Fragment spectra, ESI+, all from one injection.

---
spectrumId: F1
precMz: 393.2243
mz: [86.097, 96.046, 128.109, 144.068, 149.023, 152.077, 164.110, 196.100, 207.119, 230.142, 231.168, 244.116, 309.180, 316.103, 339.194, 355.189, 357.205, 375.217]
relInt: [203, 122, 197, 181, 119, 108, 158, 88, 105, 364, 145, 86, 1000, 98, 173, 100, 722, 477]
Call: Ion formula probably C17H33N2O8+. Elutes at 2.5 min.
Peak formulas, by exact mass: 86.097: C5H12N+; 96.046: C5H6NO+; 128.109: C7H14NO+; 144.068: C9H8N2+•; 149.023: C8H5O3+; 207.119: C16H15+; 230.142: C14H18N2O+•; 309.180: C16H25N2O4+ (loss of CH8O4); 339.194: C17H27N2O5+ (loss of 3 H2O); 357.205: C17H29N2O6+ (loss of 2 H2O); 375.217: C17H31N2O7+ (loss of H2O)

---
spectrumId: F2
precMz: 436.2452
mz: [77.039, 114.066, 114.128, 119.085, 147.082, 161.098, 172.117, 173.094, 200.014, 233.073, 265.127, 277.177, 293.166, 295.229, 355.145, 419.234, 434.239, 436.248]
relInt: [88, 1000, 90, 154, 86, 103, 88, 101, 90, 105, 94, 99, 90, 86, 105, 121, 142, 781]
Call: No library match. No formula scored well. Low-mass fragments fit 114.128 C7H16N+, 114.066 C4H8N3O+, 77.039 C6H5+. Elutes at 3.3 min.

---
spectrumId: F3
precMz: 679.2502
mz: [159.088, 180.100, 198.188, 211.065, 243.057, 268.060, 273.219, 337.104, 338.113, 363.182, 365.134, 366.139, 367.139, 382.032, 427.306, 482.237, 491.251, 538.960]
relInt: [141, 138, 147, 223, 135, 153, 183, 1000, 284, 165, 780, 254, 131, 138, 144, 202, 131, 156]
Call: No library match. No formula scored well. Elutes at 3.7 min.

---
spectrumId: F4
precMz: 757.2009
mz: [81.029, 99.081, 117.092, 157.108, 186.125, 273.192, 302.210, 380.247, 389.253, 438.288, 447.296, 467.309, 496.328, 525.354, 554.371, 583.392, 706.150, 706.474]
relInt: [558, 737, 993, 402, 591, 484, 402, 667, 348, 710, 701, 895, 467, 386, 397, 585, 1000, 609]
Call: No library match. No formula scored well. Low-mass fragments fit 117.092 C6H13O2+. Elutes at 9.2 min.

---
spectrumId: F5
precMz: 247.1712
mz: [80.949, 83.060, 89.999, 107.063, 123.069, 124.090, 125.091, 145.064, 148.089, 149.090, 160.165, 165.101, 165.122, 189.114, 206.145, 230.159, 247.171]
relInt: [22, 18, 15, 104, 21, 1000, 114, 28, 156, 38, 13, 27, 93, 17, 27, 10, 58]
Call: Ion formula probably C16H23O2+. Elutes at 10.0 min.
Peak formulas, by exact mass: 148.089: C10H12O+•; 247.171: C16H23O2+ precursor

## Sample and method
Organism or sample type: Homo sapiens
Instrument: maXis
Study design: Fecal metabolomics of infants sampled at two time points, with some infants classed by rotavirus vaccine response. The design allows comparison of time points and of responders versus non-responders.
Sample: material: stool; recent antibiotic use: <1 month; extract: ethanol extraction
Title: CMI - UVA Fecal Metabolomics 10.11.2018
Tags: CMI, GNPS, Fecal, Metabolomics
